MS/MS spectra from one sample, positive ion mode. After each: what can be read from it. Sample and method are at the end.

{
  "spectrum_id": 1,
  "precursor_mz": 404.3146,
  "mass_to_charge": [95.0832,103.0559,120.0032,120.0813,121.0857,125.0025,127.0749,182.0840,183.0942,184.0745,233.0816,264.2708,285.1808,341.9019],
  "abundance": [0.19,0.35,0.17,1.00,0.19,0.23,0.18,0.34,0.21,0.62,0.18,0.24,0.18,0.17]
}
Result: Fragments with one fitting formula: 120.0813 C8H10N+. Formula: undetermined. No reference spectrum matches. Eluted at 8.8 min.

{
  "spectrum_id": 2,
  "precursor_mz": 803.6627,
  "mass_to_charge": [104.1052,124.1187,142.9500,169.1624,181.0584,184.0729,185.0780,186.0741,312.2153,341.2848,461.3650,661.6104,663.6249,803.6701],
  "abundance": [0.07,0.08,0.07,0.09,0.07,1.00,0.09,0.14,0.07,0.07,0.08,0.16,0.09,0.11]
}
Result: Probably SM 40:1;O3, C45H91N2O7P, as [M+H]+. Confidence 0.75. Eluted at 7.9 min.
Fragment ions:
- 803.6701 C45H92N2O7P+ precursor
- 341.2848 C24H37O+
- 312.2153 C17H30NO4+
- 184.0729 C5H15NO4P+

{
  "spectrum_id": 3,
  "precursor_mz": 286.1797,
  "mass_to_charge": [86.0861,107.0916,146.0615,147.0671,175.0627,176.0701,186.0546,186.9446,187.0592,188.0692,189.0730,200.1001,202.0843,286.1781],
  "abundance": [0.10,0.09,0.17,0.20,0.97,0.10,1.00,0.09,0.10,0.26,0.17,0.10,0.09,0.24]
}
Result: C18H24NO2+; most likely C18H23NO2 as [M+H]+. No structure assigned. Class: Quinolines and derivatives. Confidence 0.84. Eluted at 9.8 min.
Fragment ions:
- 286.1781 C18H24NO2+ precursor
- 188.0692 C11H10NO2+ (loss of C7H14)
- 186.0546 C11H8NO2+
- 176.0701 C10H10NO2+
Structure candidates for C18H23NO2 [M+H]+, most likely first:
- 1-hydroxy-2-(non-1-en-1-yl)quinolin-4-one, CCCCCCCC=Cc1cc(=O)c2ccccc2n1O: 0.14
- 1-hydroxy-2-[(E)-non-2-enyl]quinolin-4-one, CCCCCCC=CCc1cc(=O)c2ccccc2n1O: 0.04
- something else: 0.82

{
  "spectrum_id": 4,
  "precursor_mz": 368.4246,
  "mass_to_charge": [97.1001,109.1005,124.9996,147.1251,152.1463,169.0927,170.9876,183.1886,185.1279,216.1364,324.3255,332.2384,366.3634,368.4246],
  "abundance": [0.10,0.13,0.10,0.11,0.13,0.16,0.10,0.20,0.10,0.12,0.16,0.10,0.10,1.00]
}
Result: Ion formula probably C25H54N+. This scan alone may not settle the call. Eluted at 10.0 min.

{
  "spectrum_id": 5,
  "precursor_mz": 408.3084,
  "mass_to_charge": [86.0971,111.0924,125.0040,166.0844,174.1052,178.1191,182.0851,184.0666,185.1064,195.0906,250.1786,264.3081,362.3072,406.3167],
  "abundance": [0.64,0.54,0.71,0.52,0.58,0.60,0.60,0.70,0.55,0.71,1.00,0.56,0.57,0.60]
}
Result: Ion formula probably C24H42NO4+. This scan alone may not settle the call. Eluted at 9.0 min.

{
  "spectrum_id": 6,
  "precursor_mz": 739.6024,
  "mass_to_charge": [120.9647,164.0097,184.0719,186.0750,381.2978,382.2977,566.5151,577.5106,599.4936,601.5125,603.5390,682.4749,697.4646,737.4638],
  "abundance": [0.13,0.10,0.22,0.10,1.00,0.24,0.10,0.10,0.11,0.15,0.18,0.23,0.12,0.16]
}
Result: Ion formula C42H84NaO8+; adduct and structure open. This scan alone may not settle the call. Eluted at 9.2 min.

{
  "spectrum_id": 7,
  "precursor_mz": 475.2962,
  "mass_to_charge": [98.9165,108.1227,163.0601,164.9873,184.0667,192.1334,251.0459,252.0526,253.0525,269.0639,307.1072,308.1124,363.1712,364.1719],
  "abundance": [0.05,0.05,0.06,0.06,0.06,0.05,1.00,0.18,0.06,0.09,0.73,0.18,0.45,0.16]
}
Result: C28H44O4P+; most likely C28H43O4P as [M+H]+. No structure assigned. This scan alone may not settle the call. Confidence 0.71. Eluted at 8.2 min.
Fragment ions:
- 363.1712 C20H28O4P+
- 307.1072 C16H20O4P+
- 251.0459 C12H12O4P+
Structure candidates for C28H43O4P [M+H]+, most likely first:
- CC(C)(C)CC(C)(C)c1ccc(OP(=O)(O)Oc2ccc(C(C)(C)CC(C)(C)C)cc2)cc1: 0.21
- bis(4-tert-butylphenyl) 2-ethylhexyl phosphate, CCCCC(CC)COP(=O)(Oc1ccc(C(C)(C)C)cc1)Oc1ccc(C(C)(C)C)cc1: 0.09
- bis(2,4-ditert-butylphenyl) hydrogen phosphate, CC(C)(C)c1ccc(OP(=O)(O)Oc2ccc(C(C)(C)C)cc2C(C)(C)C)c(C(C)(C)C)c1: 0.07
- bis(4-octylphenyl) hydrogen phosphate, CCCCCCCCc1ccc(OP(=O)(O)Oc2ccc(CCCCCCCC)cc2)cc1: 0.04
- something else: 0.59

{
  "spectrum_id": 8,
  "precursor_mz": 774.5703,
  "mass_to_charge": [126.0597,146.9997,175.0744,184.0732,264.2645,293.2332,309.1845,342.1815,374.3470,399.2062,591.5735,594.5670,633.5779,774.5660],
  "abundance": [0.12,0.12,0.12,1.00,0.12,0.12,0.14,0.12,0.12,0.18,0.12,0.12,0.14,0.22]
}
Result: Ion formula probably C42H81NO9P+. This scan alone may not settle the call. Confidence 0.66. Eluted at 8.8 min.
Fragment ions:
- 591.5735 C39H75O3+
- 399.2062 C24H32O3P+
- 342.1815 C17H29NO4P+
- 293.2332 C15H33O5+
- 184.0732 C5H15NO4P+
- 175.0744 C11H11O2+

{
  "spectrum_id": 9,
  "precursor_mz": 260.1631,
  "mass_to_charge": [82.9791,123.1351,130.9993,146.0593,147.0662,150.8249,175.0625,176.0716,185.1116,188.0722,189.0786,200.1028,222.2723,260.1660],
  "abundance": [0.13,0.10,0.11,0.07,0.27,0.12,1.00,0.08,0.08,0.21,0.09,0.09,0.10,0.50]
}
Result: Tentatively 2-heptyl-3-hydroxy-4(1H)-Quinolone, CCCCCCCc1nc2ccccc2c(O)c1O (C16H21NO2, [M+H]+). Class: Quinolines and derivatives. Confidence 0.52. Eluted at 7.6 min.
Fragment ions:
- 260.1660 C16H22NO2+ precursor
- 188.0722 C11H10NO2+ (loss of C5H12)
- 176.0716 C10H10NO2+ (loss of C6H12)
- 146.0593 C9H8NO+
Structure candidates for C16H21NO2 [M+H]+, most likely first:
- 2-heptyl-3-hydroxy-4(1H)-Quinolone, CCCCCCCc1nc2ccccc2c(O)c1O: 0.52
- something else: 0.48

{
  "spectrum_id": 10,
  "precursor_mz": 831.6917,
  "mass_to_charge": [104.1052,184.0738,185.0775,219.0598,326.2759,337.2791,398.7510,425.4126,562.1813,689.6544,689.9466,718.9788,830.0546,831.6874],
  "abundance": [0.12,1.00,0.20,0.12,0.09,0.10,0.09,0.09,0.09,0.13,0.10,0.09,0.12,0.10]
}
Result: A weak lead: SM 42:0;O4, C47H97N2O8P, [M+H-H2O]+. This scan alone may not settle the call. Confidence 0.69. Eluted at 7.3 min.
Fragment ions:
- 831.6874 C47H96N2O7P+ precursor
- 184.0738 C5H15NO4P+

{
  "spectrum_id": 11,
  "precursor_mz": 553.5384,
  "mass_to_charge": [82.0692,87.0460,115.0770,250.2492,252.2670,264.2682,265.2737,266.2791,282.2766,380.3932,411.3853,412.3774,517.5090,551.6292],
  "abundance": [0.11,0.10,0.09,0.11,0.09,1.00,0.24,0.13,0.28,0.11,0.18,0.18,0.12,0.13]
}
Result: A weak lead: Cer 35:1;O2, C35H69NO3, [M+H]+. What was isolated is the M+1 isotope of that ion. Confidence 0.58. Eluted at 9.4 min.

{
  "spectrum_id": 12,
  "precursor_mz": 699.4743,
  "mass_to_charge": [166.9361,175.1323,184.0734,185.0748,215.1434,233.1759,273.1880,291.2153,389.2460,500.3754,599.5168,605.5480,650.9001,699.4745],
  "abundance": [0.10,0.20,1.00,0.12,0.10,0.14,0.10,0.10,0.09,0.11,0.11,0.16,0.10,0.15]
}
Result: Ion formula probably C37H68N2O8P+. Eluted at 9.1 min.
Fragment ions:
- 699.4745 C37H68N2O8P+ precursor
- 291.2153 C15H31O5+
- 215.1434 C15H19O+
- 184.0734 C5H15NO4P+
- 175.1323 C9H19O3+

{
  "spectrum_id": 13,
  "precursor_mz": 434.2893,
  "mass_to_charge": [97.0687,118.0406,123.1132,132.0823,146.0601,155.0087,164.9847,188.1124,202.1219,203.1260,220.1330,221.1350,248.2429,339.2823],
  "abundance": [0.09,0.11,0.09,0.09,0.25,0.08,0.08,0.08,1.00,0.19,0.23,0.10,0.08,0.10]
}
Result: Ion formula probably C25H40NO5+. Confidence 0.68. Eluted at 7.4 min.
Fragment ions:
- 220.1330 C13H18NO2+
- 202.1219 C13H16NO+
- 146.0601 C9H8NO+

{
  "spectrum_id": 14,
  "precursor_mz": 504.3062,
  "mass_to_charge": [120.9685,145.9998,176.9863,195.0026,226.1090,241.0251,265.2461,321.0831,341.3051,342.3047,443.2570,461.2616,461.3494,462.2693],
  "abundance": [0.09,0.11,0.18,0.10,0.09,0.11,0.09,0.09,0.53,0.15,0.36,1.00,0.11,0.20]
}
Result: Probably LPE 18:0, C23H48NO7P, as [M+Na]+. Confidence 0.82. Eluted at 7.3 min.
Fragment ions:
- 461.2616 C21H43NaO7P+ (loss of C2H5N)
- 443.2570 C21H41NaO6P+ (loss of C2H7NO)
- 341.3051 C21H41O3+
- 195.0026 C3H9NaO6P+
- 145.9998 C4H5NO3P+
- 120.9685 C2H2O4P+

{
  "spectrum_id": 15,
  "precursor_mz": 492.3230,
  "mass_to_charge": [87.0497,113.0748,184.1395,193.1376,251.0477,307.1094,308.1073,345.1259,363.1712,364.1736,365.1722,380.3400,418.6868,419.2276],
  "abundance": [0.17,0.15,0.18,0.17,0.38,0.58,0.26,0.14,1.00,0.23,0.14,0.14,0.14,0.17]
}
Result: Ion formula probably C30H42N3O3+. This scan alone may not settle the call. Eluted at 8.2 min.

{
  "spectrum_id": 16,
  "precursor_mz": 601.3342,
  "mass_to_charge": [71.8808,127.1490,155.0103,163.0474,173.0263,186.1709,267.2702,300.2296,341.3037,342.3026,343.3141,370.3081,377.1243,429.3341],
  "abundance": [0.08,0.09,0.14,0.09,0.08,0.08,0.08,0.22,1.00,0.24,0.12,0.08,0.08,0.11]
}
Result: A weak lead: LPI 18:0, C27H53O12P, [M+H]+. Confidence 0.58. Eluted at 7.0 min.
Fragment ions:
- 341.3037 C21H41O3+
- 267.2702 C18H35O+
- 155.0103 C3H8O5P+
- 127.1490 C9H19+

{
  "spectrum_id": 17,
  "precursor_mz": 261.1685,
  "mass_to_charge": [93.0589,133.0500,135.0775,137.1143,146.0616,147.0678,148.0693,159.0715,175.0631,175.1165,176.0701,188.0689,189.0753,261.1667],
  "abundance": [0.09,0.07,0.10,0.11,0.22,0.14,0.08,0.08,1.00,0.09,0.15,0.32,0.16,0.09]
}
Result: Ion formula probably C16H22NO2+. What was isolated is the M+1 isotope of that ion. Confidence 0.71. Eluted at 8.4 min.

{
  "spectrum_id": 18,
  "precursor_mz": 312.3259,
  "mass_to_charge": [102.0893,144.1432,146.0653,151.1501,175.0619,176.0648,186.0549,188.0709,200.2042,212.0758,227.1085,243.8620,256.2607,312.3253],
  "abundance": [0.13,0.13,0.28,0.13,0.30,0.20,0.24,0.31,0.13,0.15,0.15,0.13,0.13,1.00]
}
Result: Formula: undetermined. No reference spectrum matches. Eluted at 9.9 min.

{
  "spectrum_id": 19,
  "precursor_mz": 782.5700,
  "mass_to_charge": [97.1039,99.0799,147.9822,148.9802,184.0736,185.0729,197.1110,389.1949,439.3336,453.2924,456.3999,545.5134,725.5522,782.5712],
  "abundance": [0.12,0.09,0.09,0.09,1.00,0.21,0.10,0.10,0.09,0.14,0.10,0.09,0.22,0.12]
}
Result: Probably PC 36:4, C44H80NO8P, as [M+H]+. Confidence 0.75. Eluted at 8.4 min.
Fragment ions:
- 782.5712 C44H81NO8P+ precursor
- 725.5522 C42H78O7P+ (loss of C2H3NO)
- 545.5134 C33H69O5+
- 439.3336 C26H48O3P+
- 184.0736 C5H15NO4P+
- 99.0799 C6H11O+

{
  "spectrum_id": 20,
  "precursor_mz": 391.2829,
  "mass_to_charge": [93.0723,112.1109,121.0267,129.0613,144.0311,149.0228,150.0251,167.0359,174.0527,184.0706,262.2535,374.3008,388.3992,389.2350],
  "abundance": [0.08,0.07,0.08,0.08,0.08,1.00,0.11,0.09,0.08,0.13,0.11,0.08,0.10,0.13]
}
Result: C24H39O4+; most likely C24H38O4 as [M+H]+. No structure assigned. Class: Benzene and substituted derivatives. Confidence 0.82. Eluted at 9.8 min.
Fragment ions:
- 149.0228 C8H5O3+

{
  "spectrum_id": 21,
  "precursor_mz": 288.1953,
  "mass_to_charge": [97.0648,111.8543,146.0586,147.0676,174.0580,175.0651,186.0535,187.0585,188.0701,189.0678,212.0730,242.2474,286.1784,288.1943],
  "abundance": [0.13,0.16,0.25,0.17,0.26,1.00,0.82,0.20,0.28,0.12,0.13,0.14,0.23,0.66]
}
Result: Ion formula C18H26NO2+; adduct and structure open. Some main peaks are unassigned, so the spectrum may be mixed. Eluted at 9.3 min.

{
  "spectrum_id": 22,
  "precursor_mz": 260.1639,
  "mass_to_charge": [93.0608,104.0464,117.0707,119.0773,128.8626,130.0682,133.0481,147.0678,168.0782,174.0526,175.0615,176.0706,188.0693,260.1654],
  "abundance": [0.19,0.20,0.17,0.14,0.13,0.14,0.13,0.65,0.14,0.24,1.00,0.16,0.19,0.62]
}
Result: [M+H]+ of C16H21NO2; probably 2-heptyl-3-hydroxy-4(1H)-Quinolone, CCCCCCCc1nc2ccccc2c(O)c1O or a near isomer. Eluted at 8.1 min.

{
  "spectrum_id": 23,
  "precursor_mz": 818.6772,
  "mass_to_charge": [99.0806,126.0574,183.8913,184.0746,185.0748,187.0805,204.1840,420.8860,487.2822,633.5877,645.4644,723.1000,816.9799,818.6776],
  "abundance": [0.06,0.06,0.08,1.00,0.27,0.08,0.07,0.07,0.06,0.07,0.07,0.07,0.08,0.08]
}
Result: A weak lead: PC O-38:2, C46H90NO7P, [M+NH4]+. What was isolated is the M+1 isotope of that ion. Confidence 0.65. Eluted at 7.3 min.

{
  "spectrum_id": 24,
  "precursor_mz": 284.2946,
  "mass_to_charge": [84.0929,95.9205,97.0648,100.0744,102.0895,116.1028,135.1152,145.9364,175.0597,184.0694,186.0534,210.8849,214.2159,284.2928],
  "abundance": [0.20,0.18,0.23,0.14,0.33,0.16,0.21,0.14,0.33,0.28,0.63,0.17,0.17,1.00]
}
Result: Formula: undetermined. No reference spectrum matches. Eluted at 9.1 min.

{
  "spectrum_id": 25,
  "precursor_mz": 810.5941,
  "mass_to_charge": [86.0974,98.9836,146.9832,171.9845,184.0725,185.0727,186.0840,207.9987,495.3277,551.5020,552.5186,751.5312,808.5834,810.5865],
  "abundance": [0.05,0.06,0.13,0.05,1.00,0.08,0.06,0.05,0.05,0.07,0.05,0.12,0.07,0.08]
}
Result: A weak lead: PC 38:4, C46H84NO8P, [M+H]+. This scan alone may not settle the call. Confidence 0.68. Eluted at 8.8 min.
Fragment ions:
- 751.5312 C43H76O8P+ (loss of C3H9N)
- 552.5186 C38H66NO+
- 551.5020 C35H67O4+
- 184.0725 C5H15NO4P+
- 146.9832 C4H4O4P+
- 98.9836 H4O4P+
- 86.0974 C5H12N+

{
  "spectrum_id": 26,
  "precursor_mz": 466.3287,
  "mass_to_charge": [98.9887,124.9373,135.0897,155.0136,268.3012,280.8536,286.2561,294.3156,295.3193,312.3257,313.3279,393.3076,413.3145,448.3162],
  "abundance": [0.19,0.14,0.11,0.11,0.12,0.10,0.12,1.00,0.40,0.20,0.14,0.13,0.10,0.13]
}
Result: A weak lead: LPE O-18:1, C23H48NO6P, [M+H]+. Confidence 0.58. Eluted at 7.6 min.
Fragment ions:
- 448.3162 C23H47NO5P+ (loss of H2O)
- 312.3257 C20H42NO+
- 294.3156 C20H40N+
- 268.3012 C18H38N+

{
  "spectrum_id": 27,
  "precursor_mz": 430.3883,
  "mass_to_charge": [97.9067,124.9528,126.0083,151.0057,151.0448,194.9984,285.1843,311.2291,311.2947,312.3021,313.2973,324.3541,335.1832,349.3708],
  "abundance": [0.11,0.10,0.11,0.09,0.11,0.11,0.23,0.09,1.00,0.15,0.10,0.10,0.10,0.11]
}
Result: Ion formula probably C25H52NO4+. Confidence 0.61. Eluted at 8.0 min.
Fragment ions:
- 311.2947 C20H39O2+

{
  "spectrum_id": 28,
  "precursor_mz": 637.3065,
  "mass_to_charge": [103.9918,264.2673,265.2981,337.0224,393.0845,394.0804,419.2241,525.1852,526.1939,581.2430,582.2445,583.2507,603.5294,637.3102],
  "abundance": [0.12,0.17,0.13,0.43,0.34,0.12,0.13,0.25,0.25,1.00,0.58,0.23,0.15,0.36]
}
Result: Losses from the precursor: C4H8 to 581.2430. Formula: undetermined. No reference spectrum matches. Eluted at 8.7 min.

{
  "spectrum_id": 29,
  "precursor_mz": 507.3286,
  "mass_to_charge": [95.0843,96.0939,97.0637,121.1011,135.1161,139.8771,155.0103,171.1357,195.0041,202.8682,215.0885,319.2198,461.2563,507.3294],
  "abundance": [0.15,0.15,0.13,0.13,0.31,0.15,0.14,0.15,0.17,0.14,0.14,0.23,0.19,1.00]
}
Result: Ion formula probably C27H48NaO7+. This ion alone may not settle the call. Eluted at 7.4 min.

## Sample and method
Species named by the depositors: Homo sapiens
MS platform: maXis
Preparation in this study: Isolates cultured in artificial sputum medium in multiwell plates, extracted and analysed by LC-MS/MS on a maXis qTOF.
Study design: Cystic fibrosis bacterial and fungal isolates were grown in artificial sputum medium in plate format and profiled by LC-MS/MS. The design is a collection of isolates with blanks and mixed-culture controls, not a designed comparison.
Medium: artificial sputum medium
Material: culture
Title: CF Strains ASM Media
